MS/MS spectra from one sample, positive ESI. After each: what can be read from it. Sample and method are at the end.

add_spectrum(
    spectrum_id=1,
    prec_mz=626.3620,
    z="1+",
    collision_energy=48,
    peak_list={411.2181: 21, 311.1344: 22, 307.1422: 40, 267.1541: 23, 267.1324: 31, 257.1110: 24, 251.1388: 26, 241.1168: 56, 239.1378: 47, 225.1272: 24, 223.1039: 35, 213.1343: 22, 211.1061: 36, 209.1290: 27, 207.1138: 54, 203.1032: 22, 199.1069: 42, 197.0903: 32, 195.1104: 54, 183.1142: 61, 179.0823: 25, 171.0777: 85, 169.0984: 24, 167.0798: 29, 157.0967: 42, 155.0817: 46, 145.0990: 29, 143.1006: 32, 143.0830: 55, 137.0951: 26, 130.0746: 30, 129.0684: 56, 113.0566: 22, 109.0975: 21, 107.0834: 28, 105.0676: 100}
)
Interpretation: Small ions: 145.0990 C11H13+, 137.0951 C9H13O+, 129.0684 C10H9+. Formula: undetermined. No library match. RT 9.5 min.

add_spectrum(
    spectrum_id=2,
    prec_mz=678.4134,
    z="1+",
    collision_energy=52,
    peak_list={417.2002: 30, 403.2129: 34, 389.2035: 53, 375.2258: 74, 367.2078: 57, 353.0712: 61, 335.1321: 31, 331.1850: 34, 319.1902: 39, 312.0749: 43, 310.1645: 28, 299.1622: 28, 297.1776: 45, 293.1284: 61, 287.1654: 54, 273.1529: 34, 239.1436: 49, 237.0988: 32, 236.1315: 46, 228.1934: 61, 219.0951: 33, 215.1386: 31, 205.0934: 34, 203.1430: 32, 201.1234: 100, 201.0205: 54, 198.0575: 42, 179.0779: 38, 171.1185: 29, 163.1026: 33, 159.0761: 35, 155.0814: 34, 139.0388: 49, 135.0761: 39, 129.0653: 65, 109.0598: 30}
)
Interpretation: Small ions: 139.0388 C7H7O3+. Formula: undetermined. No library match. RT 9.5 min.

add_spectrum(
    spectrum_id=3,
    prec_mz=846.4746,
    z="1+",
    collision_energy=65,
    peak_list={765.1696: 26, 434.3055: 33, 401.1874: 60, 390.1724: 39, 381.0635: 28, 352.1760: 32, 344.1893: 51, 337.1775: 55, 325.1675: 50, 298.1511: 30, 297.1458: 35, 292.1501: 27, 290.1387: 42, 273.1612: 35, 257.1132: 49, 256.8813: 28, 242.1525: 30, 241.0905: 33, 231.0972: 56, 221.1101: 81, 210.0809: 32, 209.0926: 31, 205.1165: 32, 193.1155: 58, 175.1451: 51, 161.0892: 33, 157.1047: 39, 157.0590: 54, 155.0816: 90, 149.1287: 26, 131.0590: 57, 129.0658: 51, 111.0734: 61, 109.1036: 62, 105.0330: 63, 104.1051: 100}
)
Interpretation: Small ions: 157.0590 C6H9N2O3+, 131.0590 C8H7N2+. Formula: undetermined. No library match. RT 9.5 min.

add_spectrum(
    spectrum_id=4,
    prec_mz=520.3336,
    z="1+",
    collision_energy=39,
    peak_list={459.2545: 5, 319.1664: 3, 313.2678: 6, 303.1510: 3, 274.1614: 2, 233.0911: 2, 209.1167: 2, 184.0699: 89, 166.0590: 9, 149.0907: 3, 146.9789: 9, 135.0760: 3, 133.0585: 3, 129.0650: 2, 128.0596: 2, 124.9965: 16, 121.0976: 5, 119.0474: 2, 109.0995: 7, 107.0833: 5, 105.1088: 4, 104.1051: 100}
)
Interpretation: Tentative composition C26H51NO7P+. This scan alone may not settle the call. RT 9.5 min.

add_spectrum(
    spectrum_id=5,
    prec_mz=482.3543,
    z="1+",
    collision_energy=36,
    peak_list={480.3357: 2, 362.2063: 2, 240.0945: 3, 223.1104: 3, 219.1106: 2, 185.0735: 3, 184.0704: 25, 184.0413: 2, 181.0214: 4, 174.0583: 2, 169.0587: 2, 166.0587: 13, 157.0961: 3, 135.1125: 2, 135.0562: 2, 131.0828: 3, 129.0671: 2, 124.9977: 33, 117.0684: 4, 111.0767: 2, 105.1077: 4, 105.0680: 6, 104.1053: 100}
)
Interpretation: A weak lead: LPC O-16:0, C24H52NO6P, [M+H]+. This scan alone may not settle the call. RT 9.6 min.
Annotated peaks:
  104.1053 C5H14NO+

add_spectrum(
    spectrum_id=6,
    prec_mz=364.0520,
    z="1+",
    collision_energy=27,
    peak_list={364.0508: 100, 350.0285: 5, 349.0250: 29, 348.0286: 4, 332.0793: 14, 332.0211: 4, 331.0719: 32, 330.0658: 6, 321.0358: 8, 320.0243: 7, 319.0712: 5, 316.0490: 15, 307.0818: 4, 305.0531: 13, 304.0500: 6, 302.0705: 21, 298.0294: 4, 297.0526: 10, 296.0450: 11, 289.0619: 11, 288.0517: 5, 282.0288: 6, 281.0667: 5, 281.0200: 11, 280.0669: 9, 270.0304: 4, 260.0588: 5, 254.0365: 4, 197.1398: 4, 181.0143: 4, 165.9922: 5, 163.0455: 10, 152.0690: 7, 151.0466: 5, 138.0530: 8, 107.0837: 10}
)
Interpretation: Mass differences fit CH4S to 316.0490. Small ions: 107.0837 C8H11+. Formula: undetermined. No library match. RT 9.6 min.

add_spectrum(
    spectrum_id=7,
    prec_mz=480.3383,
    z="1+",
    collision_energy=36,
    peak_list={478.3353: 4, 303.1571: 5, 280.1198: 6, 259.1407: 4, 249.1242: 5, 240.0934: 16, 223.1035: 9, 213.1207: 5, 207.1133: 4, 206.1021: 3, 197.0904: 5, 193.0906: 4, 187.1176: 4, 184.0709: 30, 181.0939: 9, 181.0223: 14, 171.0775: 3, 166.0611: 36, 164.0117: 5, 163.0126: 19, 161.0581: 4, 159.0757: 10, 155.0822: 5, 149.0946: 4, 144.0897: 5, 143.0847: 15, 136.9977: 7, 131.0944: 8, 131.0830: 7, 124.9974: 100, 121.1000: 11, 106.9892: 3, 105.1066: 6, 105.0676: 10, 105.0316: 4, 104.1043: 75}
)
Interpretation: Small ions: 143.0847 C11H11+, 121.1000 C9H13+. Formula: undetermined. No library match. RT 9.6 min.

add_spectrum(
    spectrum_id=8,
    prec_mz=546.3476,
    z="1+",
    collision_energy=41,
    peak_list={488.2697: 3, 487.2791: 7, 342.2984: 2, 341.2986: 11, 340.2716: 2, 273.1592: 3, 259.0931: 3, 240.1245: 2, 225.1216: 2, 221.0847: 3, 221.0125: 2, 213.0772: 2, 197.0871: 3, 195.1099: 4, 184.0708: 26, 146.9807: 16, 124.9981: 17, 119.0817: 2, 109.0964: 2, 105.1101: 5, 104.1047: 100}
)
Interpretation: Tentative composition C26H54NNaO7P+. Some main peaks are unassigned, so the spectrum may be mixed. RT 9.6 min.

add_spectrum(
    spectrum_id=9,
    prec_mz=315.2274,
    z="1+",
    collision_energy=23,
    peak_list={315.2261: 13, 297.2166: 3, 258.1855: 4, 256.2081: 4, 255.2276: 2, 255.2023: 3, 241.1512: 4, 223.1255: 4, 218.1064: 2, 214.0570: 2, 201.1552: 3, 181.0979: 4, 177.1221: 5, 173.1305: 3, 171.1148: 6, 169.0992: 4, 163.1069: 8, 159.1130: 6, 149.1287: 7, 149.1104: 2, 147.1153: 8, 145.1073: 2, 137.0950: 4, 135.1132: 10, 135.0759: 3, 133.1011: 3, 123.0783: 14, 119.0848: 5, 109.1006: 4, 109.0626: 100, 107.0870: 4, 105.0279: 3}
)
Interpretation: The ion is C21H31O2+. This scan alone may not settle the call. Some main peaks are unassigned, so the spectrum may be mixed. RT 9.6 min.

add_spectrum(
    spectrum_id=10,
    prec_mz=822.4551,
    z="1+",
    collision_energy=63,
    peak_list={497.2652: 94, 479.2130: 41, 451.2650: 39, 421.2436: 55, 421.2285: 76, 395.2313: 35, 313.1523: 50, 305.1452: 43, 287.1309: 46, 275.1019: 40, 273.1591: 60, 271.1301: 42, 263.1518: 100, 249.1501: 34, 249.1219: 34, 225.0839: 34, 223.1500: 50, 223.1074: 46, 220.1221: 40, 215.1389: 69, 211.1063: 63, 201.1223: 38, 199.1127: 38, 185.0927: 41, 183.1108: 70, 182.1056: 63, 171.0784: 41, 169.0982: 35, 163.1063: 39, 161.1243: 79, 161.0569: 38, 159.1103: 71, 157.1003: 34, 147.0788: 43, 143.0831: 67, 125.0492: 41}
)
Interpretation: Small ions: 163.1063 C6H15N2O3+, 157.1003 C12H13+. Formula: undetermined. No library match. RT 9.6 min.

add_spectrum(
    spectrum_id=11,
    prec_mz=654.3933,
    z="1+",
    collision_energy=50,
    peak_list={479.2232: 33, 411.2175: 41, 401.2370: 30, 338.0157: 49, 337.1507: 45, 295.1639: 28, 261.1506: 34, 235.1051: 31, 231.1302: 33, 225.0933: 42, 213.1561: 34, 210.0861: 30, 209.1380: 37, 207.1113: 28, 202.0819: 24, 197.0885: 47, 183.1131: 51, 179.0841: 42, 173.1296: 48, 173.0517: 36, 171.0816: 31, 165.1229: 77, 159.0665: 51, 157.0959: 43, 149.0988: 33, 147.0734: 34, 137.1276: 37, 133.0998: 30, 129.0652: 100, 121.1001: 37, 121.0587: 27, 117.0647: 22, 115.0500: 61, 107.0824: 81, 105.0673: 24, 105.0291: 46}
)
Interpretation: Small ions: 133.0998 C10H13+, 121.1001 C9H13+, 117.0647 C4H9N2O2+. Formula: undetermined. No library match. RT 9.7 min.

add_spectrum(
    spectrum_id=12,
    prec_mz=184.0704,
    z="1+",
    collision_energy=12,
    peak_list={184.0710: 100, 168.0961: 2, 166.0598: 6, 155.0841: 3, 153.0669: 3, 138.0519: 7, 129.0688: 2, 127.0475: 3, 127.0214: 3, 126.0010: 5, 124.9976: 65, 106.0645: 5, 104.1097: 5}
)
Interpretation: Mass differences fit C3H9N to 124.9976. Ranked ion formulas (unconfirmed): C7H10N3O3+ 0.80. Top candidate: [M+H]+ of C7H9N3O3. Under C7H10N3O3+: main product ions: 166.0598 C7H8N3O2+, 124.9976 C4HN2O3+. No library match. RT 9.7 min.

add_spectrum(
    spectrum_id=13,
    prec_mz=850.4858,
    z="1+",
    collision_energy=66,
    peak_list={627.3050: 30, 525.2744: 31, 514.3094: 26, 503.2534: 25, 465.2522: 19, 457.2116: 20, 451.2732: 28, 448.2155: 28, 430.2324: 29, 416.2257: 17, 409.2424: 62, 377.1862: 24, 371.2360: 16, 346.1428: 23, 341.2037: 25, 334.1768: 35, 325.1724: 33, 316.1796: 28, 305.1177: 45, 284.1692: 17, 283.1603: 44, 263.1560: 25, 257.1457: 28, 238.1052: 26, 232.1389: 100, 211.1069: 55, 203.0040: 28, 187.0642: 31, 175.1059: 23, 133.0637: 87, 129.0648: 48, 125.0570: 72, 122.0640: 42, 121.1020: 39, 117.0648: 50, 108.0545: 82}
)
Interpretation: Small ions: 129.0648 C5H9N2O2+, 117.0648 C4H9N2O2+, 108.0545 C5H6N3+. Formula: undetermined. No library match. RT 9.7 min.

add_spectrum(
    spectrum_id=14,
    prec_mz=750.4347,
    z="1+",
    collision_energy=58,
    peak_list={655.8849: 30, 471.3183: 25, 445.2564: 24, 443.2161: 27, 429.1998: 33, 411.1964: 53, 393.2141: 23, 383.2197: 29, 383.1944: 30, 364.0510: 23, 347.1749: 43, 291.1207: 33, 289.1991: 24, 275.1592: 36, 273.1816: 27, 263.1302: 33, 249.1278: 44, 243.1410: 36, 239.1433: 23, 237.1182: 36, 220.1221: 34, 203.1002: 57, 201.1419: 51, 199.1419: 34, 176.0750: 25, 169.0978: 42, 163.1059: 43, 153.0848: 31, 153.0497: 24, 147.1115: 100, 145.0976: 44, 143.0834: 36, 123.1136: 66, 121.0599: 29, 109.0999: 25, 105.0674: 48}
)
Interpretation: Small ions: 163.1059 C6H15N2O3+, 147.1115 C6H15N2O2+, 143.0834 C11H11+, 109.0999 C8H13+. Formula: undetermined. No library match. RT 9.7 min.

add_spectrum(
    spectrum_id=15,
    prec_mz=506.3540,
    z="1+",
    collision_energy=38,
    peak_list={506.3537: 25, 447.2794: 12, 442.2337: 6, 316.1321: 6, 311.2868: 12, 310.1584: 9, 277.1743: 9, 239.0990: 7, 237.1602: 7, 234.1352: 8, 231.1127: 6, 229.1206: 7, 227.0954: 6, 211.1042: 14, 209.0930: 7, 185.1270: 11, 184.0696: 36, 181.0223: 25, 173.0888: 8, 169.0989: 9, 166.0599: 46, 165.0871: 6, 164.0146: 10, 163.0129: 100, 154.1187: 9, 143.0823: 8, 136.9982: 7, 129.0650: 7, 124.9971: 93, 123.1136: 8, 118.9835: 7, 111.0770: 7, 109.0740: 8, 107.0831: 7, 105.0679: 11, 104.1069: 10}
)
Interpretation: The ion is C26H53NO6P+. This scan alone may not settle the call. Some main peaks are unassigned, so the spectrum may be mixed. RT 9.7 min.

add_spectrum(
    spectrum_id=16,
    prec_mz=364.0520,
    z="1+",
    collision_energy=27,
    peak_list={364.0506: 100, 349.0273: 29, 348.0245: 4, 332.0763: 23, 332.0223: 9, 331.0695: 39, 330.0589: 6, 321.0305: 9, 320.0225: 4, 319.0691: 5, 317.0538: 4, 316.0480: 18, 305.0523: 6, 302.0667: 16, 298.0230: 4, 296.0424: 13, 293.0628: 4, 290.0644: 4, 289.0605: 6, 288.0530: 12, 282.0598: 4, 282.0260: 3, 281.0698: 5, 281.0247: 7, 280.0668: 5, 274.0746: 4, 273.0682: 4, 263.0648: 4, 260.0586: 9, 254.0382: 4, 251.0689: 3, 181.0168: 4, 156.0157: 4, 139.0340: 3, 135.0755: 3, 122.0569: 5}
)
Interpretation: Mass differences fit CH4S to 316.0480. Formula: undetermined. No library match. RT 9.7 min.

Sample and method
Source: Homo sapiens
Mass spectrometer: Agilent 6550 QTOF
This injection: method: RPLC positive mode; clinical group: unexplained infertility; material: follicular fluid; sample source: Follicular fluid; fertility status: UI
Dataset: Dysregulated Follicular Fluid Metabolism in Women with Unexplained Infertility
